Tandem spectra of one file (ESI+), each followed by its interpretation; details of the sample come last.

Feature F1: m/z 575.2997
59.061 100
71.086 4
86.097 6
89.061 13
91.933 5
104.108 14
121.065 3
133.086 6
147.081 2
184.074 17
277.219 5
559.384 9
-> By mass alone: 104.108 C5H14NO+, 89.061 C4H9O2+, 86.097 C5H12N+, 59.061 C2H7N2+. Retention 3.0 min.

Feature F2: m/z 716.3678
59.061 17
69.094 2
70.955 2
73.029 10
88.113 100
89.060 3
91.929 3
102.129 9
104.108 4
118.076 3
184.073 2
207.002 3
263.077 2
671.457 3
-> By mass alone: 102.129 C6H16N+, 88.113 C5H14N+, 73.029 C3H5O2+, 59.061 C2H7N2+. Retention 3.2 min.

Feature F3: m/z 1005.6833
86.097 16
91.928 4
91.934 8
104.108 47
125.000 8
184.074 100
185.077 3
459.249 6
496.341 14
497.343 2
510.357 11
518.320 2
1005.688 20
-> By mass alone: 104.108 C5H14NO+, 86.097 C5H12N+. Possible markers: 104.108 (choline). Retention 4.0 min.

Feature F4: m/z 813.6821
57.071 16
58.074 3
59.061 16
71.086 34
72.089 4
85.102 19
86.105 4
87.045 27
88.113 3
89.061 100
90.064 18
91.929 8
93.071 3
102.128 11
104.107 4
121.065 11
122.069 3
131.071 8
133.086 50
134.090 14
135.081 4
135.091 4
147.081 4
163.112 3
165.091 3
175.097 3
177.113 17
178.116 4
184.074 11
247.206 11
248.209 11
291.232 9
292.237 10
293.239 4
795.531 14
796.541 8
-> By mass alone: 89.061 C4H9O2+, 87.045 C4H7O2+, 85.102 C6H13+, 71.086 C5H11+, 59.061 C2H7N2+. Possible markers: 89.061 (polyethylene glycol unit). Retention 3.1 min.

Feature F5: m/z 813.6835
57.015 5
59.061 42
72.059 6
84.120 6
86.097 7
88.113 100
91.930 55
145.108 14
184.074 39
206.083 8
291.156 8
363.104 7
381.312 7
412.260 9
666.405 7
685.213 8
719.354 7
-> Likely formula C47H93N2O6P ([M+H]+, ion C47H94N2O6P+). Retention 4.8 min.

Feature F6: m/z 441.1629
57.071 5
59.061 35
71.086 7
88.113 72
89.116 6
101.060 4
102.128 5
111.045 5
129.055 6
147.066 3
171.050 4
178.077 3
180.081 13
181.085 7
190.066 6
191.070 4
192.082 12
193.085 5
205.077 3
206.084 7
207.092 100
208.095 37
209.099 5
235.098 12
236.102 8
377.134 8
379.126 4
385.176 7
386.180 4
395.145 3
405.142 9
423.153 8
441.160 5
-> Tentative formulas, best first: C19H21N8O5+ (97% of fragment height); C21H26N2NaO7+ (97% of fragment height). By mass alone: 88.113 C5H14N+, 71.086 C5H11+, 59.061 C2H7N2+. Retention 1.8 min.

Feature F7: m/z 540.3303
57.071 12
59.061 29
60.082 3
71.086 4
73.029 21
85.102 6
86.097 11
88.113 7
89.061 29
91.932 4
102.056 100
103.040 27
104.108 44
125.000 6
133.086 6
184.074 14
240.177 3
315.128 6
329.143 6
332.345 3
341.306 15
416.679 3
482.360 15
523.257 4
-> By mass alone: 104.108 C5H14NO+, 103.040 C4H7O3+, 102.056 C4H8NO2+, 89.061 C4H9O2+, 59.061 C2H7N2+. Possible markers: 104.108 (choline), 89.061 (polyethylene glycol unit). Retention 4.5 min.

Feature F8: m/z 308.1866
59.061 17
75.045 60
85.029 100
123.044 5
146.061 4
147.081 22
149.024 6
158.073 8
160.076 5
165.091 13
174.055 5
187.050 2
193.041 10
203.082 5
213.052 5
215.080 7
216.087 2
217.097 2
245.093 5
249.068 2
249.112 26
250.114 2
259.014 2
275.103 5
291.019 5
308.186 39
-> Peaks explained: 249.112 C14H17O4+, 165.091 C10H13O2+, 149.024 C8H5O3+, 147.081 C10H11O+, 85.029 C4H5O2+, 75.045 C3H7O2+. Best ion formula, uncertain: C17H26NO4+. Retention 1.8 min.

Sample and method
Species: Homo sapiens
Instrument: Q-Exactive
Preparation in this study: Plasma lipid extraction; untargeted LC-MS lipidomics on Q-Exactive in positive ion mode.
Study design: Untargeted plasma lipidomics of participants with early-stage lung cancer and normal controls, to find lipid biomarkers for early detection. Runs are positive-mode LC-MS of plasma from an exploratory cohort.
Method: positive mode LC-MS, Q-Exactive
Clinical group: normal control
Material: plasma
Data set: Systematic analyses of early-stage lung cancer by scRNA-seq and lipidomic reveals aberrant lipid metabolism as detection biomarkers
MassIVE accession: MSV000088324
